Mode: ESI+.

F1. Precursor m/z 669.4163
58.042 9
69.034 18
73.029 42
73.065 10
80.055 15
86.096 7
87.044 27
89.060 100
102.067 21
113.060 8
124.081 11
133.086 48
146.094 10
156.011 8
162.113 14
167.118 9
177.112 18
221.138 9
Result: Low-mass fragments fit 167.118 C9H15N2O+, 162.113 C7H16NO3+, 133.086 C6H13O3+, 113.060 C6H9O2+, 89.060 C4H9O2+, 87.044 C4H7O2+, 86.096 C5H12N+, 73.065 C4H9O+, 73.029 C3H5O2+, 69.034 C4H5O+. Often a marker: 133.086 (polyethylene glycol unit), 89.060 (polyethylene glycol unit); isomers are possible. Tentative formulas, best first: C31H61N2O13+, score 0.28. It comes off at 287 s.

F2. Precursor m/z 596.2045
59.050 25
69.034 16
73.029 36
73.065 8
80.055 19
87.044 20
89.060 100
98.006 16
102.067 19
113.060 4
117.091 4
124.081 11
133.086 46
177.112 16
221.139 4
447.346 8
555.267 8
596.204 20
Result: Low-mass fragments fit 133.086 C6H13O3+, 89.060 C4H9O2+, 87.044 C4H7O2+, 73.065 C4H9O+, 73.029 C3H5O2+, 69.034 C4H5O+, 59.050 C3H7O+. Often a marker: 133.086 (polyethylene glycol unit), 89.060 (polyethylene glycol unit); isomers are possible. It comes off at 311 s.

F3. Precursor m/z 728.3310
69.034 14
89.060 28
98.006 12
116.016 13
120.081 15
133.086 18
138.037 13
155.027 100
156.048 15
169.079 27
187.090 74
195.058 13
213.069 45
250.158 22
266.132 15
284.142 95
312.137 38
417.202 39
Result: Low-mass fragments fit 133.086 C6H13O3+, 120.081 C8H10N+, 89.060 C4H9O2+, 69.034 C4H5O+. Often a marker: 133.086 (polyethylene glycol unit), 120.081 (phenylalanine immonium), 89.060 (polyethylene glycol unit); isomers are possible. It comes off at 273 s.

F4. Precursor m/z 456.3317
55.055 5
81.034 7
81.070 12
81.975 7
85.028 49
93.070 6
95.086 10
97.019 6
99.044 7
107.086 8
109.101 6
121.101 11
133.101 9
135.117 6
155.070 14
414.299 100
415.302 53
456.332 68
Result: Low-mass fragments fit 155.070 C8H11O3+, 135.117 C10H15+, 133.101 C10H13+, 121.101 C9H13+, 109.101 C8H13+, 107.086 C8H11+, 95.086 C7H11+, 93.070 C7H9+, 85.028 C4H5O2+, 81.070 C6H9+, 81.034 C5H5O+, 55.055 C4H7+. It comes off at 312 s.

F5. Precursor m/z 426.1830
91.054 7 C7H7+
98.006 100 C4H4NS+
117.070 10 C9H9+
120.081 14 C8H10N+
217.080 5 C12H13N2S+
250.159 26
266.154 6
268.170 13
311.175 6 C19H23N2O2+
347.158 6 C22H23N2S+
365.169 17 C22H25N2OS+
382.195 8 C22H28N3OS+
408.175 5 C23H26N3O2S+
426.185 16 precursor
Result: Likely formula C23H27N3O3S ([M+H]+, ion C23H28N3O3S+). Estimated probability 1.00. It comes off at 303 s.
Chance of each structure for C23H27N3O3S [M+H]+: NC(Cc1ccccc1)CC(O)C(Cc1ccccc1)NC(=O)OCc1cncs1: 0.28 | NC(Cc1ccccc1)C(O)CC(Cc1ccccc1)NC(=O)OCc1cncs1: 0.21 | not listed: 0.51

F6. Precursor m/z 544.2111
73.029 17 C3H5O2+
86.097 22 C5H12N+
89.060 23
92.049 10 C6H6N+
108.044 26 C6H6NO+
129.070 30 C10H9+
131.085 9 C10H11+
133.086 15
143.073 14 C10H9N+•
146.096 10 C10H12N+
156.011 81 C6H6NO2S+
202.159 100 C14H20N+
228.102 16
272.091 13
316.118 20
371.197 60 C21H27N2O4+
389.207 53 C21H29N2O5+
544.209 13 precursor
Result: Likely formula C27H33N3O7S ([M+H]+, ion C27H34N3O7S+). Estimated probability 0.80. It comes off at 292 s.
Chance of each structure for C27H33N3O7S [M+H]+: CC(C)CN(CC(O)C(Cc1ccccc1)NC(=O)c1cc(O)c(O)c(O)c1)S(=O)(=O)c1ccc(N)cc1: 0.22 | CC(C)CN(CC(O)C(Cc1ccccc1)NC(=O)OCc1cccnc1)S(=O)(=O)c1ccc(O)c(O)c1: 0.08 | CC(C)CN(CC(O)C(Cc1ccccc1)NC(=O)OCc1cccnc1)S(=O)(=O)c1cc(O)cc(O)c1: 0.04 | not listed: 0.66

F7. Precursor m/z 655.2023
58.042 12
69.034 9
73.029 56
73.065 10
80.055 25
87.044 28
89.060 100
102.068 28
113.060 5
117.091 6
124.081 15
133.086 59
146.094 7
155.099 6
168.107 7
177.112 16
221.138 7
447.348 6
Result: Low-mass fragments fit 133.086 C6H13O3+, 117.091 C6H13O2+, 113.060 C6H9O2+, 89.060 C4H9O2+, 87.044 C4H7O2+, 73.065 C4H9O+, 73.029 C3H5O2+, 69.034 C4H5O+. Often a marker: 133.086 (polyethylene glycol unit), 89.060 (polyethylene glycol unit); isomers are possible. It comes off at 297 s.

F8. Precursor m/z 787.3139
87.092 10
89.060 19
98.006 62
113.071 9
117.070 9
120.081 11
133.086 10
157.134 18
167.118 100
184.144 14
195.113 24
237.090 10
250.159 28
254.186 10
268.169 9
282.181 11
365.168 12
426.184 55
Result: Low-mass fragments fit 167.118 C9H15N2O+, 157.134 C8H17N2O+, 133.086 C6H13O3+, 120.081 C8H10N+, 117.070 C9H9+, 113.071 C5H9N2O+, 89.060 C4H9O2+, 87.092 C4H11N2+. Often a marker: 89.060 (polyethylene glycol unit); isomers are possible. It comes off at 271 s.

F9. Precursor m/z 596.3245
69.034 45 C4H5O+
86.096 43 C5H12N+
89.060 41
111.044 39 C6H7O2+
129.070 40 C10H9+
140.053 57 C7H10NS+
143.070 41 C7H11O3+
156.011 87 C6H6NO2S+
161.081 65 C7H13O4+
171.095 74 C8H15N2S+
197.074 100 C9H13N2OS+
202.159 41 C14H20N+
245.165 79 C15H21N2O+
263.175 79 C15H23N2O2+
264.179 54 C16H26NS+
268.147 95 C13H22N3OS+
296.142 43 C14H22N3O2S+
301.190 46 C18H25N2O2+
Result: Ion formula probably C32H46N5O4S+. Estimated probability 0.58. It comes off at 274 s.
Chance of each structure for C32H45N5O4S [M+H]+: CC(C)c1nc(CN(C)C(=O)NC(C(=O)NC(Cc2ccccc2)CC(O)C(N)Cc2ccccc2O)C(C)C)cs1 (in silico): 0.06 | CC(C)c1nc(CN(C)C(=O)NC(C(=O)NC(CC(O)C(N)Cc2ccccc2)C(O)c2ccccc2)C(C)C)cs1 (in silico): 0.04 | CC(C)c1nc(CN(C)C(=O)NC(C(=O)NC(Cc2cccc(O)c2)CC(O)C(N)Cc2ccccc2)C(C)C)cs1 (in silico): 0.03 | not listed: 0.87

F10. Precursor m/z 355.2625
81.070 15 C6H9+
93.070 17 C7H9+
95.086 19 C7H11+
98.006 78
105.070 17 C8H9+
107.086 23 C8H11+
109.101 16 C8H13+
128.017 19
133.101 15 C10H13+
145.101 24 C11H13+
147.117 23 C11H15+
159.058 21
159.117 22 C12H15+
213.164 18 C16H21+
215.180 20 C16H23+
309.257 51 C23H33+
337.252 20 C24H33O+
355.264 100 precursor
Result: Ion formula C24H35O2+; adduct and structure open. Estimated probability 1.00. It comes off at 284 s.

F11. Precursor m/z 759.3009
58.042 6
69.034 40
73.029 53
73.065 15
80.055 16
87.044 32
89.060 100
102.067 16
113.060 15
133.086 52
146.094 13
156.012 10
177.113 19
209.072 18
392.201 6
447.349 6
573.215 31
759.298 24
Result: Low-mass fragments fit 133.086 C6H13O3+, 113.060 C6H9O2+, 89.060 C4H9O2+, 87.044 C4H7O2+, 73.065 C4H9O+, 73.029 C3H5O2+, 69.034 C4H5O+. Often a marker: 133.086 (polyethylene glycol unit), 89.060 (polyethylene glycol unit); isomers are possible. Tentative formulas, best first: C30H51N2O20+, score 0.14. It comes off at 300 s.

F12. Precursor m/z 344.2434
57.070 27 C4H9+
81.070 8 C6H9+
89.060 94
95.016 27
109.029 8 C6H5O2+
121.065 56 C8H9O+
133.086 36
141.054 23 C7H9O3+
147.080 9 C10H11O+
155.071 29 C8H11O3+
162.019 65
163.075 12 C10H11O2+
165.091 42 C10H13O2+
177.127 10 C12H17O+
209.117 9
221.153 12
271.154 100 C14H23O5+
327.217 47 C18H31O5+
Result: [M+NH4]+ of C18H30O5; a weak lead is CC(C)(C)c1ccc(OCCOCCOCCOCCO)cc1 or something close to it. Estimated probability 0.51. It comes off at 312 s.
Chance of each structure for C18H30O5 [M+NH4]+: CC(C)(C)c1ccc(OCCOCCOCCOCCO)cc1: 0.33 | not listed: 0.67

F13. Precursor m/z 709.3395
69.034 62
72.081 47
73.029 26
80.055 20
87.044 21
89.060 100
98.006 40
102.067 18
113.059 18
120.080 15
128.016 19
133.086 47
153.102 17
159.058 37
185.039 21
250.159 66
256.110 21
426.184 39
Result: Low-mass fragments fit 153.102 C8H13N2O+, 133.086 C6H13O3+, 120.080 C8H10N+, 89.060 C4H9O2+, 87.044 C4H7O2+, 73.029 C3H5O2+, 72.081 C4H10N+, 69.034 C4H5O+. Often a marker: 133.086 (polyethylene glycol unit), 120.080 (phenylalanine immonium), 89.060 (polyethylene glycol unit); isomers are possible. It comes off at 286 s.

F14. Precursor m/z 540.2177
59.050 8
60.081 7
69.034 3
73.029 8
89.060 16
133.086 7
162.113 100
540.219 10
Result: Low-mass fragments fit 162.113 C7H16NO3+, 133.086 C6H13O3+, 89.060 C4H9O2+, 73.029 C3H5O2+, 60.081 C3H10N+, 59.050 C3H7O+. Often a marker: 89.060 (polyethylene glycol unit); isomers are possible. Tentative formulas, best first: C36H30NO4+, score 0.35. It comes off at 302 s.

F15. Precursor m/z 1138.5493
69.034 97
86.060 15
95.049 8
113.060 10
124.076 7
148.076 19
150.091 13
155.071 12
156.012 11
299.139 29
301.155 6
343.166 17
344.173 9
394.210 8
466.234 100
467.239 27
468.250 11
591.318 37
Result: Low-mass fragments fit 155.071 C8H11O3+, 150.091 C9H12NO+, 124.076 C7H10NO+, 113.060 C6H9O2+, 95.049 C6H7O+, 86.060 C4H8NO+, 69.034 C4H5O+. It comes off at 306 s.

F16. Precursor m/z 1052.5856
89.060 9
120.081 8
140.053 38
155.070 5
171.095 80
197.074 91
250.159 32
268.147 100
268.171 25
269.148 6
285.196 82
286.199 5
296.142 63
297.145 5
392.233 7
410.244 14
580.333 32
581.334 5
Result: Low-mass fragments fit 120.081 C8H10N+, 89.060 C4H9O2+. It comes off at 294 s.

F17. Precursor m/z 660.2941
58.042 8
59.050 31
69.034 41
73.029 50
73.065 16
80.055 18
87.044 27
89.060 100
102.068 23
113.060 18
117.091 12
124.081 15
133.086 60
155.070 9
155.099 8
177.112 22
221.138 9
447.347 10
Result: Low-mass fragments fit 155.070 C8H11O3+, 133.086 C6H13O3+, 117.091 C6H13O2+, 113.060 C6H9O2+, 89.060 C4H9O2+, 87.044 C4H7O2+, 73.065 C4H9O+, 73.029 C3H5O2+, 69.034 C4H5O+, 59.050 C3H7O+. Often a marker: 133.086 (polyethylene glycol unit), 89.060 (polyethylene glycol unit); isomers are possible. It comes off at 313 s.

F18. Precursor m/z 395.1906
75.044 6 C3H7O2+
81.034 6 C5H5O+
85.029 3
95.049 25 C6H7O+
97.065 3
99.044 31 C5H7O2+
113.060 5 C6H9O2+
125.060 17 C7H9O2+
127.075 8 C7H11O2+
141.055 8 C7H9O3+
155.070 100 C8H11O3+
156.074 3
173.080 7 C8H13O4+
Result: Likely formula C17H30O10 ([M+H]+, ion C17H31O10+). Estimated probability 0.80. It comes off at 312 s.
Chance of each structure for C17H30O10 [M+H]+: COCC1OC(OC2C3COC(O3)C(OC)C2OC)C(OC)C(OC)C1O (in silico): 0.10 | COCC1OC(OC2C3COC(O3)C(O)C2OC)C(OC)C(OC)C1OC (in silico): 0.03 | COCC1OC(OC2C=C(OC)C(O)OC2CO)C(OC)C(OC)C1OC: 0.03 | COCC1OC(OC2C3COC(O3)C(OC)C2OC)C(O)C(OC)C1OC (in silico): 0.03 | not listed: 0.81

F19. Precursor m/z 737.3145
98.006 13 C4H4NS+
107.049 3
140.053 85 C7H10NS+
158.064 6 C7H12NOS+
171.095 87 C8H15N2S+
172.099 3
197.074 100 C9H13N2OS+
198.078 5
266.154 4
268.148 88 C13H22N3OS+
269.151 6
296.142 36
442.180 7
Result: [M+H]+ of C37H48N6O6S2; a weak lead is CC(C)c1nc(CN(C)C(=O)NC(C(=O)NC(Cc2ccccc2)CC(O)C(Cc2ccc(O)cc2)NC(=O)OCc2cncs2)C(C)C)cs1 or something close to it. Class: Carboxylic acids and derivatives. Estimated probability 0.52. It comes off at 315 s.
Chance of each structure for C37H48N6O6S2 [M+H]+: CC(C)c1nc(CN(C)C(=O)NC(C(=O)NC(Cc2ccccc2)CC(O)C(Cc2ccc(O)cc2)NC(=O)OCc2cncs2)C(C)C)cs1: 0.11 | not listed: 0.89

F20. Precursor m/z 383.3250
57.070 6 C4H9+
70.065 11 C4H8N+
72.081 49 C4H10N+
81.070 8 C6H9+
89.059 7
91.054 6 C7H7+
95.085 8 C7H11+
98.006 75
98.060 6 C5H8NO+
109.101 5 C8H13+
117.069 6 C9H9+
121.102 6 C9H13+
183.060 5
266.154 6
271.154 5
309.192 5
348.290 60 C22H38NO2+
365.317 100 C22H41N2O2+
Result: Likely formula C22H42N2O3 ([M+H]+, ion C22H43N2O3+). This scan alone may not settle the call. Estimated probability 0.79. It comes off at 280 s.

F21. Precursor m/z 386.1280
67.055 6 C5H7+
71.887 5
80.013 4 C4H2NO+
80.058 4
95.086 9 C7H11+
98.006 31 C4H4NS+
99.080 4 C6H11O+
109.101 16 C8H13+
156.011 4 C6H6NO2S+
162.020 22
229.108 36 C12H13N4O+
230.116 22 C12H14N4O+•
231.125 20 C12H15N4O+
386.128 100 precursor
Result: Likely formula C18H19N5O3S ([M+H]+, ion C18H20N5O3S+). Estimated probability 0.71. It comes off at 309 s.

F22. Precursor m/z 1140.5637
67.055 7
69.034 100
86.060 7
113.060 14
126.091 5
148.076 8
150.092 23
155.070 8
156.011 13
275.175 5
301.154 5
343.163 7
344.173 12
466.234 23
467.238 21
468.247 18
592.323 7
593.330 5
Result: Low-mass fragments fit 150.092 C9H12NO+, 126.091 C7H12NO+, 113.060 C6H9O2+, 86.060 C4H8NO+, 69.034 C4H5O+, 67.055 C5H7+. It comes off at 303 s.

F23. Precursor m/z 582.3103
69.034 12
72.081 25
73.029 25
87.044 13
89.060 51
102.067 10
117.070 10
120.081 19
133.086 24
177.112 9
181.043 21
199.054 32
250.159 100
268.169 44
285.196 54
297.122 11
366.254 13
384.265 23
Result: Low-mass fragments fit 133.086 C6H13O3+, 120.081 C8H10N+, 117.070 C9H9+, 89.060 C4H9O2+, 87.044 C4H7O2+, 73.029 C3H5O2+, 72.081 C4H10N+, 69.034 C4H5O+. Often a marker: 133.086 (polyethylene glycol unit), 120.081 (phenylalanine immonium), 89.060 (polyethylene glycol unit); isomers are possible. It comes off at 288 s.

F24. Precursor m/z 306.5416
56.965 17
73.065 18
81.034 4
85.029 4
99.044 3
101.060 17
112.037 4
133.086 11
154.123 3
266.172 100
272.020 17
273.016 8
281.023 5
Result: Low-mass fragments fit 101.060 C5H9O2+, 73.065 C4H9O+. It comes off at 317 s.

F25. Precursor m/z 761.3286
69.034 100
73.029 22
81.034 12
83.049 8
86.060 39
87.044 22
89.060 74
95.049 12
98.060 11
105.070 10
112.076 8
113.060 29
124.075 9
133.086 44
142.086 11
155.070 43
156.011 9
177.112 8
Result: Low-mass fragments fit 155.070 C8H11O3+, 142.086 C7H12NO2+, 133.086 C6H13O3+, 113.060 C6H9O2+, 112.076 C6H10NO+, 105.070 C8H9+, 98.060 C5H8NO+, 95.049 C6H7O+, 89.060 C4H9O2+, 87.044 C4H7O2+, 86.060 C4H8NO+, 83.049 C5H7O+, 81.034 C5H5O+, 73.029 C3H5O2+, 69.034 C4H5O+. Often a marker: 133.086 (polyethylene glycol unit), 89.060 (polyethylene glycol unit); isomers are possible. It comes off at 288 s.

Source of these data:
Source: Homo sapiens
Mass spectrometer: Q Exactive
Treatment: stored in buffer
Method: C18 RP UHPLC positive, Q Exactive
Material: stool
Study: Neurogerm Core buffer-stored samples.
Repository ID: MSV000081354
